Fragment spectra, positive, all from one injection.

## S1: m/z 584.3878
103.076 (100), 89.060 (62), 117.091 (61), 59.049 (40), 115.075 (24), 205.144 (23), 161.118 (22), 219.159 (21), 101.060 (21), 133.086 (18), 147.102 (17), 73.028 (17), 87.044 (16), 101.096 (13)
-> Low-mass fragments fit 161.118 C8H17O3+, 89.060 C4H9O2+, 87.044 C4H7O2+, 73.028 C3H5O2+, 59.049 C3H7O+. Tentative formulas, best first: C31H54NO9+ (score 0.20, explains 97%). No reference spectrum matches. Elutes at 2387 s.

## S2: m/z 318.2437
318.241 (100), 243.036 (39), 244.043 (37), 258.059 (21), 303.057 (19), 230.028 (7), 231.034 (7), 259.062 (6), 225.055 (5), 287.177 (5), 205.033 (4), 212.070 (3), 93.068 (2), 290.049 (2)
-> The ion is C18H33NNaO2+. This ion alone may not settle the call. Elutes at 2388 s.

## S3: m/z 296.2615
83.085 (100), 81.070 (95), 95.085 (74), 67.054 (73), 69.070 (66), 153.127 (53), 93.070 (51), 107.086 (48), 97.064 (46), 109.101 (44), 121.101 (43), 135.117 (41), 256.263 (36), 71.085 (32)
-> A weak lead: FA 18:2;O amide, C18H33NO2, [M+H]+. Elutes at 2390 s.
Peak formulas, by exact mass: 67.054 C5H7+; 69.070 C5H9+; 71.085 C5H11+; 81.070 C6H9+; 83.085 C6H11+; 93.070 C7H9+; 95.085 C7H11+; 97.064 C6H9O+; 107.086 C8H11+; 109.101 C8H13+; 121.101 C9H13+; 135.117 C10H15+; 153.127 C10H17O+

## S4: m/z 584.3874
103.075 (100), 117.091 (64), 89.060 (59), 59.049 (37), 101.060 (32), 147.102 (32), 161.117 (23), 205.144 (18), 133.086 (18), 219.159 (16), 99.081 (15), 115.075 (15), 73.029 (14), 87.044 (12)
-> Low-mass fragments fit 89.060 C4H9O2+, 87.044 C4H7O2+, 73.029 C3H5O2+, 59.049 C3H7O+. Tentative formulas, best first: C31H54NO9+ (score 0.25, explains 96%). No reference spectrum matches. Elutes at 2390 s.

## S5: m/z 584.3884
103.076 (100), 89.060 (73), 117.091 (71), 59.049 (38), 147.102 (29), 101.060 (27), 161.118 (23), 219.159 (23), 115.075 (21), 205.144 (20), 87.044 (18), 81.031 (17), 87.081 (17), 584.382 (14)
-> Low-mass fragments fit 89.060 C4H9O2+, 87.044 C4H7O2+, 59.049 C3H7O+. Tentative formulas, best first: C31H54NO9+ (score 0.14, explains 96%). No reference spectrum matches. Elutes at 2391 s.

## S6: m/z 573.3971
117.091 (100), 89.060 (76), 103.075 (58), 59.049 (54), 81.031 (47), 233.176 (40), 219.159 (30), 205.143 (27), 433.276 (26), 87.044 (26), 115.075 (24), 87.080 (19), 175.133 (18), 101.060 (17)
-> Low-mass fragments fit 101.060 C5H9O2+, 89.060 C4H9O2+, 87.044 C4H7O2+, 59.049 C3H7O+. No formula scored well. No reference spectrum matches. Elutes at 2393 s.

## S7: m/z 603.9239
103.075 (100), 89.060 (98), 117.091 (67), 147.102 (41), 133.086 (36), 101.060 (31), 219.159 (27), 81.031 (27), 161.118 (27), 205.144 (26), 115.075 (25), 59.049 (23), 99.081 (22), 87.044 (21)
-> Low-mass fragments fit 89.060 C4H9O2+, 87.044 C4H7O2+, 59.049 C3H7O+. No formula scored well. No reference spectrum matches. Elutes at 2393 s.

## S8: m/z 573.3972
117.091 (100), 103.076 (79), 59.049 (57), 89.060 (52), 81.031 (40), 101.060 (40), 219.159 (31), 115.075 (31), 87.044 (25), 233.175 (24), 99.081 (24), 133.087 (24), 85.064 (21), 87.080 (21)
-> Low-mass fragments fit 133.087 C6H13O3+, 89.060 C4H9O2+, 87.044 C4H7O2+, 59.049 C3H7O+. No formula scored well. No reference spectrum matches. Elutes at 2394 s.

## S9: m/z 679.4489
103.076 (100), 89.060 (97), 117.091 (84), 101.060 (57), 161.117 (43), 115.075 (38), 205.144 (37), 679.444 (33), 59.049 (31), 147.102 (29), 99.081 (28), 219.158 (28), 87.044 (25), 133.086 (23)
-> Low-mass fragments fit 147.102 C7H15O3+, 89.060 C4H9O2+, 87.044 C4H7O2+, 59.049 C3H7O+. Tentative formulas, best first: C38H63O10+ (score 0.36, explains 93%). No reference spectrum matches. Elutes at 2396 s.

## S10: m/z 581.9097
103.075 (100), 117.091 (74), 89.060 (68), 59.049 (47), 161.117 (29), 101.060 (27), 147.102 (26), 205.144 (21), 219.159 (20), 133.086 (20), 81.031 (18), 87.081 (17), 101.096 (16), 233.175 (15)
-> Low-mass fragments fit 89.060 C4H9O2+, 59.049 C3H7O+. No formula scored well. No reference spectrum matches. Elutes at 2399 s.

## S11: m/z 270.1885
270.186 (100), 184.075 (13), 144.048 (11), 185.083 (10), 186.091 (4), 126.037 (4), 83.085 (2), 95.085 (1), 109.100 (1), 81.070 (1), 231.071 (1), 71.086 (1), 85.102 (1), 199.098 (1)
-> Low-mass fragments fit 95.085 C7H11+, 85.102 C6H13+, 83.085 C6H11+, 81.070 C6H9+, 71.086 C5H11+. No formula scored well. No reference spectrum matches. Elutes at 2400 s.

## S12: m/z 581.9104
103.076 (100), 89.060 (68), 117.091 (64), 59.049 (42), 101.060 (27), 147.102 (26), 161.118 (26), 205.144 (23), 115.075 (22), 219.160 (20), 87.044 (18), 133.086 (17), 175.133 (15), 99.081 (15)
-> Low-mass fragments fit 147.102 C7H15O3+, 89.060 C4H9O2+, 87.044 C4H7O2+, 59.049 C3H7O+. No formula scored well. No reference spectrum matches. Elutes at 2401 s.

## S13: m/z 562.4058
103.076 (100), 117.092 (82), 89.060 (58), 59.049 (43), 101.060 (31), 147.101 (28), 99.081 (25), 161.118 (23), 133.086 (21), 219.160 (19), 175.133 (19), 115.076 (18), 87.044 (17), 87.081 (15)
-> Low-mass fragments fit 161.118 C8H17O3+, 117.092 C6H13O2+, 89.060 C4H9O2+, 87.044 C4H7O2+, 59.049 C3H7O+. No formula scored well. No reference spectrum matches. Elutes at 2401 s.

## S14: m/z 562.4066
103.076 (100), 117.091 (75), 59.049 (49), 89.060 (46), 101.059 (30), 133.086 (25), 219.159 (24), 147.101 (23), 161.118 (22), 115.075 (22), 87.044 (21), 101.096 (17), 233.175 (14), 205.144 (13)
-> Low-mass fragments fit 89.060 C4H9O2+, 87.044 C4H7O2+, 59.049 C3H7O+. No formula scored well. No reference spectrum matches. Elutes at 2402 s.

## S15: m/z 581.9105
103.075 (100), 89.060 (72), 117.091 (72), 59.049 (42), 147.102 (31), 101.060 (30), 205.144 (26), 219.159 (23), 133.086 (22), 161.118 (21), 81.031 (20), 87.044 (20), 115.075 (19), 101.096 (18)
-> Low-mass fragments fit 161.118 C8H17O3+, 147.102 C7H15O3+, 89.060 C4H9O2+, 87.044 C4H7O2+, 59.049 C3H7O+. No formula scored well. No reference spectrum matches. Elutes at 2402 s.

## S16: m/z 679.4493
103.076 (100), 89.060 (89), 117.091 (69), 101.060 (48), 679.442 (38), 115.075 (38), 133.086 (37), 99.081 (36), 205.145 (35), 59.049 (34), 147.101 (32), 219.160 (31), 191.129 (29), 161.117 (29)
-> Low-mass fragments fit 89.060 C4H9O2+, 59.049 C3H7O+. Tentative formulas, best first: C38H63O10+ (score 0.21, explains 96%). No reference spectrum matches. Elutes at 2403 s.

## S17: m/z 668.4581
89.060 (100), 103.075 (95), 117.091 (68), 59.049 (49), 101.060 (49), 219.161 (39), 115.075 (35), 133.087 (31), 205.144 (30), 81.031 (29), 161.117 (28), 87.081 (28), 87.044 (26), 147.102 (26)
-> Low-mass fragments fit 133.087 C6H13O3+, 89.060 C4H9O2+, 87.044 C4H7O2+, 59.049 C3H7O+. No formula scored well. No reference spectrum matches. Elutes at 2404 s.

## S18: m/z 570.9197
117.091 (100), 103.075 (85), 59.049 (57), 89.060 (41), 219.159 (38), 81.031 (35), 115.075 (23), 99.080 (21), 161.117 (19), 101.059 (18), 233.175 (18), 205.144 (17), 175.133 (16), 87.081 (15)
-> Low-mass fragments fit 89.060 C4H9O2+, 59.049 C3H7O+. No formula scored well. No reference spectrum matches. Elutes at 2408 s.

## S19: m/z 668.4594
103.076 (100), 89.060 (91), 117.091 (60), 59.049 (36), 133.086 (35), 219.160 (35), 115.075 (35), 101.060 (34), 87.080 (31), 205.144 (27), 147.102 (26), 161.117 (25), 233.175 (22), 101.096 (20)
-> Low-mass fragments fit 89.060 C4H9O2+, 59.049 C3H7O+. No formula scored well. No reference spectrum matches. Elutes at 2409 s.

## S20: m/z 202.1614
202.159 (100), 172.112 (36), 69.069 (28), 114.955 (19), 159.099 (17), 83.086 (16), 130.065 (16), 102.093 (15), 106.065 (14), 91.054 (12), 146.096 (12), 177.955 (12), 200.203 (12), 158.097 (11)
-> Ion formula probably C14H20N+. Elutes at 2410 s.

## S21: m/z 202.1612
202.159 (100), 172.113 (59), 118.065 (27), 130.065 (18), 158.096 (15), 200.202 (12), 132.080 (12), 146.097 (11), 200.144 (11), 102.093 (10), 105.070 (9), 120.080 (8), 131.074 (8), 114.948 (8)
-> Likely formula C14H19N ([M+H]+, ion C14H20N+). Elutes at 2413 s.
Peak formulas, by exact mass: 105.070 C8H9+ loss of C6H11N; 118.065 C8H8N+ loss of C6H12; 120.080 C8H10N+ loss of C6H10; 130.065 C9H8N+ loss of C5H12; 131.074 C9H9N+•; 132.080 C9H10N+ loss of C5H10; 146.097 C10H12N+ loss of C4H8; 158.096 C11H12N+ loss of C3H8; 172.113 C12H14N+ loss of C2H6; 202.159 C14H20N+ precursor

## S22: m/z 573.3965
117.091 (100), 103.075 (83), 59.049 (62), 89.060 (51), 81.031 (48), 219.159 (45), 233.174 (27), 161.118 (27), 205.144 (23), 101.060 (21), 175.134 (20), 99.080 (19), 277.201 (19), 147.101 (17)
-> Low-mass fragments fit 161.118 C8H17O3+, 89.060 C4H9O2+, 59.049 C3H7O+. No formula scored well. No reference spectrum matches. Elutes at 2414 s.

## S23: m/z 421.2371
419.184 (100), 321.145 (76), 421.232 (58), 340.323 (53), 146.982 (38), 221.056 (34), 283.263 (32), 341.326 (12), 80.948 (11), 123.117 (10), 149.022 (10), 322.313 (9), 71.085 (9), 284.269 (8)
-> Ion formula probably C18H39NaO7P+. Elutes at 2415 s.

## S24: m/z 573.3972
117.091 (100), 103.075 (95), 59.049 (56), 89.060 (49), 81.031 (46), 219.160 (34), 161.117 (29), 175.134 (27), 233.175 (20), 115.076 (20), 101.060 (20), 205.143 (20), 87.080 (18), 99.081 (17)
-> Low-mass fragments fit 89.060 C4H9O2+, 59.049 C3H7O+. No formula scored well. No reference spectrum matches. Elutes at 2416 s.

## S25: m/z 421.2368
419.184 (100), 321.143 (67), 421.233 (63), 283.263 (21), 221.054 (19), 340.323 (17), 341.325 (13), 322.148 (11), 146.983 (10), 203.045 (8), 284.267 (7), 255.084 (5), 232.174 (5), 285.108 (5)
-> Ion formula probably C18H39NaO7P+. Elutes at 2416 s.

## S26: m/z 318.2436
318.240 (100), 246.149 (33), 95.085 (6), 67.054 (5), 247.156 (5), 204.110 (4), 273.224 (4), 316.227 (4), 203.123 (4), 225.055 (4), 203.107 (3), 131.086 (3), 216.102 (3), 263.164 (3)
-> The ion is C18H33NNaO2+. This ion alone may not settle the call. Elutes at 2419 s.

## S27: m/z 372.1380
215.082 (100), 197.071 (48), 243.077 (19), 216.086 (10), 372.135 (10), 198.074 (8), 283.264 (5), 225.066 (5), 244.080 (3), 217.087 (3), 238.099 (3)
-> Tentatively COc1ccc2[nH]cc(C(=O)c3nccc4c3[nH]c3ccc(OC)cc34)c2c1 or a related isomer (C22H17N3O3, [M+H]+). Class: Harmala alkaloids. Elutes at 2420 s.
Possible structures for C22H17N3O3 [M+H]+ (probability): COc1ccc2[nH]cc(C(=O)c3nccc4c3[nH]c3ccc(OC)cc34)c2c1 (0.41); Trigonostemine B, COc1ccc2c(C(=O)c3nccc4c3[nH]c3cc(OC)ccc34)c[nH]c2c1 (0.10); other (0.49)
Peak formulas, by exact mass: 197.071 C12H9N2O+; 215.082 C12H11N2O2+; 225.066 C13H9N2O2+; 243.077 C13H11N2O3+; 372.135 C22H18N3O3+ precursor

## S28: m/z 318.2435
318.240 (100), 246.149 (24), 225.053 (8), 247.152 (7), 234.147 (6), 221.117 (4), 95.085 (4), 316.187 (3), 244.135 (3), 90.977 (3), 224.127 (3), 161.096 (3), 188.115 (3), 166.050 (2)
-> The ion is C18H33NNaO2+. This ion alone may not settle the call. Elutes at 2420 s.

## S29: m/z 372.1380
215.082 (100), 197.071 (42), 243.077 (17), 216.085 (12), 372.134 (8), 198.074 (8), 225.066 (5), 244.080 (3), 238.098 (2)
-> Tentatively COc1ccc2[nH]cc(C(=O)c3nccc4c3[nH]c3ccc(OC)cc34)c2c1 or a related isomer (C22H17N3O3, [M+H]+). Class: Harmala alkaloids. Elutes at 2422 s.
Possible structures for C22H17N3O3 [M+H]+ (probability): COc1ccc2[nH]cc(C(=O)c3nccc4c3[nH]c3ccc(OC)cc34)c2c1 (0.41); Trigonostemine B, COc1ccc2c(C(=O)c3nccc4c3[nH]c3cc(OC)ccc34)c[nH]c2c1 (0.10); other (0.49)
Peak formulas, by exact mass: 197.071 C12H9N2O+; 215.082 C12H11N2O2+; 225.066 C13H9N2O2+; 243.077 C13H11N2O3+; 372.134 C22H18N3O3+ precursor

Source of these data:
Source: Nocardia
Instrument: maXis
Preparation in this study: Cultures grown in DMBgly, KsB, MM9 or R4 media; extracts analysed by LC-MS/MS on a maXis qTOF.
Strain: IFM0406
Medium: MM9
Dataset: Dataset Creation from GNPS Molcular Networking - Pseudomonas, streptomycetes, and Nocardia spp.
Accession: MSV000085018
